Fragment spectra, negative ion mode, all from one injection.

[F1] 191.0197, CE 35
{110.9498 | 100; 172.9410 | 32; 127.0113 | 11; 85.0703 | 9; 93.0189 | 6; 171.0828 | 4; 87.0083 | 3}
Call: Ion formula probably C6H7O7-. Some main peaks are unassigned, so the spectrum may be mixed. The spectrum may be mixed. Retention 18.8 min.

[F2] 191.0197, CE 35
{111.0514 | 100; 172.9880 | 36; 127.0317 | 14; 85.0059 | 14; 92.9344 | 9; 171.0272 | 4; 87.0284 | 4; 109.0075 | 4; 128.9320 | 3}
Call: Ion formula probably C6H7O7-. This scan alone may not settle the call. Some main peaks are unassigned, so the spectrum may be mixed. The spectrum may be mixed. Retention 18.2 min.

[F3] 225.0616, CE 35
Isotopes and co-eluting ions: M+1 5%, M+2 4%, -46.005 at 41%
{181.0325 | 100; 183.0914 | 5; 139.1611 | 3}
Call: Ion formula probably C7H13O8-. This scan alone may not settle the call. Some main peaks are unassigned, so the spectrum may be mixed. Retention 18.1 min.

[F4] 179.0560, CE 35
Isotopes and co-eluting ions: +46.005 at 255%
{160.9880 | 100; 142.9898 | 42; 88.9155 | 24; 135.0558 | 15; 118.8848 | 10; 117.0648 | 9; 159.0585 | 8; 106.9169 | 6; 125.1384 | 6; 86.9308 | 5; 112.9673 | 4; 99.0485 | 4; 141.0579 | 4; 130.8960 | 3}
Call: Ion formula probably C6H11O6-. Some main peaks are unassigned, so the spectrum may be mixed. Retention 18.4 min.

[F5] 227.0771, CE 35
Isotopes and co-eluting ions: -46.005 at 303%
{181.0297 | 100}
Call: Ion formula probably C7H15O8-. This ion alone may not settle the call. Some main peaks are unassigned, so the spectrum may be mixed. Retention 17.9 min.

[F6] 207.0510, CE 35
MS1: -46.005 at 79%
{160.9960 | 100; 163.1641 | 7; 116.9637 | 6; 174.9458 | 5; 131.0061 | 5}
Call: Ion formula probably C7H11O7-. This ion alone may not settle the call. Some main peaks are unassigned, so the spectrum may be mixed. Retention 19.0 min.

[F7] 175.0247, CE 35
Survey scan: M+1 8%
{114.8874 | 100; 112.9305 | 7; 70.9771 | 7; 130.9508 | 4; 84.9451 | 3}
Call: Ion formula probably C6H7O6-. Some main peaks are unassigned, so the spectrum may be mixed. Retention 18.0 min.

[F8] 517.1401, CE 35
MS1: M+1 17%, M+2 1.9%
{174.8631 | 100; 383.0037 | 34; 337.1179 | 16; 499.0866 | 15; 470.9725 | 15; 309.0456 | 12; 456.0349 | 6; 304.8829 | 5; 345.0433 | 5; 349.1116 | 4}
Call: Ion formula probably C18H29O17-. This scan alone may not settle the call. Some main peaks are unassigned, so the spectrum may be mixed. Retention 17.9 min.

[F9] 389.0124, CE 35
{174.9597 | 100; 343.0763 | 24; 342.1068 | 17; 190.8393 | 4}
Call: Ion formula probably C15H15Cl2N2O4S-. Estimated probability 0.58. Retention 18.3 min.
Candidates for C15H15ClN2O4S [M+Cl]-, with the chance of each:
Xipamide, Cc1cccc(C)c1NC(=O)c1cc(S(N)(=O)=O)c(Cl)cc1O, p=15%
other, p=85%
Assigned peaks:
174.9597 = C6H3Cl2NO-•

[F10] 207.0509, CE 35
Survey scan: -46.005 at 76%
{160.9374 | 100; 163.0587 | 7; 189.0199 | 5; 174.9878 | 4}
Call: Ion formula probably C7H11O7-. This ion alone may not settle the call. Some main peaks are unassigned, so the spectrum may be mixed. Retention 19.7 min.

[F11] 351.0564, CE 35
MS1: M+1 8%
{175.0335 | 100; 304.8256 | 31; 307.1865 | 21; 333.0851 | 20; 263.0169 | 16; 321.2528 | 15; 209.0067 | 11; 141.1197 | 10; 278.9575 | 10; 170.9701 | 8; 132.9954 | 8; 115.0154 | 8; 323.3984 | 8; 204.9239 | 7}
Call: Ion formula probably C12H15O12-. This ion alone may not settle the call. Some main peaks are unassigned, so the spectrum may be mixed. Retention 18.3 min.

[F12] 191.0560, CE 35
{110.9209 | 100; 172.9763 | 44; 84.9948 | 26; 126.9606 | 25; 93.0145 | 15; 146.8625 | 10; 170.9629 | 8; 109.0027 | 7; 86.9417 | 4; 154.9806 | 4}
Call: Ion formula probably C7H11O6-. Some main peaks are unassigned, so the spectrum may be mixed. The spectrum may be mixed. Retention 19.9 min.

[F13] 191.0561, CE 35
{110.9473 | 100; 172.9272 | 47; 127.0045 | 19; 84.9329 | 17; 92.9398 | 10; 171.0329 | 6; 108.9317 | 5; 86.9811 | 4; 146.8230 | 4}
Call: Ion formula probably C7H11O6-. Some main peaks are unassigned, so the spectrum may be mixed. The spectrum may be mixed. Retention 19.3 min.

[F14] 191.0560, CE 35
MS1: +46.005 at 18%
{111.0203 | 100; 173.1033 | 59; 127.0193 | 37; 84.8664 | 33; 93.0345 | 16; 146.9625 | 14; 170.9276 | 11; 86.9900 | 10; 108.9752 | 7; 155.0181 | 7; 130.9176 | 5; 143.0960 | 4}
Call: Ion formula probably C7H11O6-. Some main peaks are unassigned, so the spectrum may be mixed. Retention 20.6 min.

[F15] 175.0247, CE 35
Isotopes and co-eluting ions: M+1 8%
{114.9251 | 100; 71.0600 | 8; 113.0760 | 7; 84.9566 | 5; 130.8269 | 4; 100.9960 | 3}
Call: Ion formula probably C6H7O6-. This scan alone may not settle the call. Some main peaks are unassigned, so the spectrum may be mixed. Retention 19.2 min.

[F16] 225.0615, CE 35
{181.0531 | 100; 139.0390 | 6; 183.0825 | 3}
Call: Ion formula probably C7H13O8-. This scan alone may not settle the call. Some main peaks are unassigned, so the spectrum may be mixed. The spectrum may be mixed. Retention 18.7 min.

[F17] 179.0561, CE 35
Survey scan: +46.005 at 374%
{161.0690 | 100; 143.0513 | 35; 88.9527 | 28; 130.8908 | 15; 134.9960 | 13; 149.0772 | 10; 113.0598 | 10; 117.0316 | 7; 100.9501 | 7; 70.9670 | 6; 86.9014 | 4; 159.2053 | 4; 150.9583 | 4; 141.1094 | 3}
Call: Ion formula probably C6H11O6-. Some main peaks are unassigned, so the spectrum may be mixed. Retention 19.7 min.

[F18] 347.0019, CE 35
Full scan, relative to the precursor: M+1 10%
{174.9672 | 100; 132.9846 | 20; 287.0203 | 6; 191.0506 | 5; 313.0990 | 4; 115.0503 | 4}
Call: Likely inorganic or metal-containing ion. This scan alone may not settle the call. Estimated probability 0.78. Retention 18.0 min.

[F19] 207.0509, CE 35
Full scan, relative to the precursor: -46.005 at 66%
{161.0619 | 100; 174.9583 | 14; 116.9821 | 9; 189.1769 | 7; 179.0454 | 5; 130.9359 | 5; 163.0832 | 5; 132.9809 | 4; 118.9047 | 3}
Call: Ion formula probably C7H11O7-. This scan alone may not settle the call. Some main peaks are unassigned, so the spectrum may be mixed. Retention 18.0 min.

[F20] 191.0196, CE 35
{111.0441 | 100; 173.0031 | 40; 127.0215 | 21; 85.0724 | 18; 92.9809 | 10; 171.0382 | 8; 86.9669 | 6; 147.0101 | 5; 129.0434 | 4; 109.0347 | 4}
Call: Ion formula probably C6H7O7-. The spectrum may be mixed. Retention 19.5 min.

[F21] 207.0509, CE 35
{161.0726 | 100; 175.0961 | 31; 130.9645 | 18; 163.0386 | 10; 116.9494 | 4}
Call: Ion formula probably C7H11O7-. Some main peaks are unassigned, so the spectrum may be mixed. The spectrum may be mixed. Retention 20.4 min.

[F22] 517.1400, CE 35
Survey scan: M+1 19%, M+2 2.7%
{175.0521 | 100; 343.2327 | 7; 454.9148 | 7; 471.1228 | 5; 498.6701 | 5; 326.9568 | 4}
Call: Ion formula probably C18H29O17-. This scan alone may not settle the call. Some main peaks are unassigned, so the spectrum may be mixed. Retention 18.5 min.

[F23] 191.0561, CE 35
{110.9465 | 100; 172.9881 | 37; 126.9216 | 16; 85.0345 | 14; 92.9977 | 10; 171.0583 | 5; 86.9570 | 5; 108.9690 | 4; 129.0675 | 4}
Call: Ion formula probably C7H11O6-. This scan alone may not settle the call. Some main peaks are unassigned, so the spectrum may be mixed. The spectrum may be mixed. Retention 18.1 min.

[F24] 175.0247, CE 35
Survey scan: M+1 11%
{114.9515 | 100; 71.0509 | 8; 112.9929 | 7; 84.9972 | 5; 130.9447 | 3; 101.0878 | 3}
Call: Likely inorganic or metal-containing ion. This scan alone may not settle the call. Estimated probability 0.78. Retention 18.5 min.

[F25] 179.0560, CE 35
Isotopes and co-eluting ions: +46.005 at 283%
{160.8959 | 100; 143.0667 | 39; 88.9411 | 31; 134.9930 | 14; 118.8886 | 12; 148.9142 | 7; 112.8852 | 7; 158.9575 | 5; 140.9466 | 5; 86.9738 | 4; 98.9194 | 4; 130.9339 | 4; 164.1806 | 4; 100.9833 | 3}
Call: Ion formula probably C6H11O6-. Some main peaks are unassigned, so the spectrum may be mixed. Retention 19.0 min.

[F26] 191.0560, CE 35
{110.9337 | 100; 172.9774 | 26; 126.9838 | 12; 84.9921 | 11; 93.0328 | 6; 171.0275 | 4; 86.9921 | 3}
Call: Ion formula probably C7H11O6-. Some main peaks are unassigned, so the spectrum may be mixed. The spectrum may be mixed. Retention 18.7 min.

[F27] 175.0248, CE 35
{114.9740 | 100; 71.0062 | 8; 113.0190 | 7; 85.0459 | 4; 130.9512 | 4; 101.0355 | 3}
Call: Ion formula probably C6H7O6-. Some main peaks are unassigned, so the spectrum may be mixed. Retention 19.8 min.

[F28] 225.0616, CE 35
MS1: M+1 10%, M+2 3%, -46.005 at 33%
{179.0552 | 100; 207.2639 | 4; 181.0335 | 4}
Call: The ion is C7H13O8-. This scan alone may not settle the call. Estimated probability 0.98. Retention 20.0 min.
Assigned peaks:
179.0552 = C6H11O6- loss of CH2O2

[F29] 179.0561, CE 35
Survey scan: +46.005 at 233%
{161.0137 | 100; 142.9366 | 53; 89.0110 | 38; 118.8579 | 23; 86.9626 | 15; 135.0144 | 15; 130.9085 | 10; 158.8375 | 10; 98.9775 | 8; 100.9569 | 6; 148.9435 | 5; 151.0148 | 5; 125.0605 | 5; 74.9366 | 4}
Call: Ion formula probably C6H11O6-. Some main peaks are unassigned, so the spectrum may be mixed. Retention 17.8 min.

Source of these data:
Listed for the study as a whole: Petroselinum crispum, blank sample
Instrument: LTQ-FT (Thermo Fisher Scientific)
Sample metadata: tissue: shoot; treatment: greenhouse grown, 15N labeled; cultivar: Paramount; organism: Petroselinum crispum
Title: LC-MS analysis of parsley
Accession: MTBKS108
